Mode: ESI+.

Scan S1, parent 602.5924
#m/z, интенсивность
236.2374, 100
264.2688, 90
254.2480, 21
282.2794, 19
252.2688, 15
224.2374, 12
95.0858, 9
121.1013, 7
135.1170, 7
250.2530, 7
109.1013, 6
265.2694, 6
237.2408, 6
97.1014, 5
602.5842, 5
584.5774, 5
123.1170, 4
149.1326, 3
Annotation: C40H76NO2+; most likely C40H77NO3 as [M+H-H2O]+. No structure assigned. (p = 0.95). Eluted at 61.6 min.
Peak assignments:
95.0858: C7H11+
97.1014: C7H13+
109.1013: C8H13+
121.1013: C9H13+
135.1170: C10H15+
224.2374: C15H30N+
236.2374: C16H30N+
250.2530: C17H32N+
252.2688: C17H34N+
254.2480: C16H32NO+
264.2688: C18H34N+
282.2794: C18H36NO+
584.5774: C40H74NO+
602.5842: C40H76NO2+ (precursor)

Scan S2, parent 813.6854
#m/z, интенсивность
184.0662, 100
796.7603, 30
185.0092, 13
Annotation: Likely the lipid SM 42:2;O2 (C47H93N2O6P, [M+H]+). A better scan would help confirm this. (p = 0.82). Eluted at 61.7 min.

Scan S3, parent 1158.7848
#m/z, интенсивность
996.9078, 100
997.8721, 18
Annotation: Ion formula probably C60H113NNaO18+. A better scan would help confirm this. Eluted at 61.4 min.

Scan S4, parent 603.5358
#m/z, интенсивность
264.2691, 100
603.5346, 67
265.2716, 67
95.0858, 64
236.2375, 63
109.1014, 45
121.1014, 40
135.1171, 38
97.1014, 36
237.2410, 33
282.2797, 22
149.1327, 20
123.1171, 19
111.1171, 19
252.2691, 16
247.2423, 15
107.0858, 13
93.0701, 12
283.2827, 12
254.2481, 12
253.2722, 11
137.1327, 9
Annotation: The ion is C39H71O4+. A better scan would help confirm this. Eluted at 61.5 min.

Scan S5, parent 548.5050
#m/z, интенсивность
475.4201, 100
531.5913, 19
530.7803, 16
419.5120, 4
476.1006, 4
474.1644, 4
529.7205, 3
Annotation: Ion formula probably C35H66NO3+. A better scan would help confirm this. Some main peaks are unassigned, so the spectrum may be mixed. Eluted at 61.8 min.

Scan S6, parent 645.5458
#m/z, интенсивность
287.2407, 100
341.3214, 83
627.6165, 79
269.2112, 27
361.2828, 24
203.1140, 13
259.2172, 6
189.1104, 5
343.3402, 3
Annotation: Ion formula probably C41H73O5+. A better scan would help confirm this. Some main peaks are unassigned, so the spectrum may be mixed. Eluted at 61.5 min.

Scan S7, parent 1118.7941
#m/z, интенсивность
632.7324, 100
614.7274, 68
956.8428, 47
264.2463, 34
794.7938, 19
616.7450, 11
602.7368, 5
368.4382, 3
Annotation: The ion is C60H112NO17+. A better scan would help confirm this. Eluted at 61.5 min.

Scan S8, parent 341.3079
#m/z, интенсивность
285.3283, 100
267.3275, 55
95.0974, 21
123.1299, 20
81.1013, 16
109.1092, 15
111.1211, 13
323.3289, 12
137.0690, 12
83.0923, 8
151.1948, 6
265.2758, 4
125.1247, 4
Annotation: Ion formula probably C21H41O3+. A better scan would help confirm this. Eluted at 61.6 min.

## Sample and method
Source: Homo sapiens
Instrument: LTQ Orbitrap Velos
Preparation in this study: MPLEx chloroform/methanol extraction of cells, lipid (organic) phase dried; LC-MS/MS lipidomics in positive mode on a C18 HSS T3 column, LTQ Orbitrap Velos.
This injection: treatment: mock infection (control); method: lipidomics LC-MS/MS, HSST3 column, positive mode; material: primary lung fibroblasts; time: 0 h
Data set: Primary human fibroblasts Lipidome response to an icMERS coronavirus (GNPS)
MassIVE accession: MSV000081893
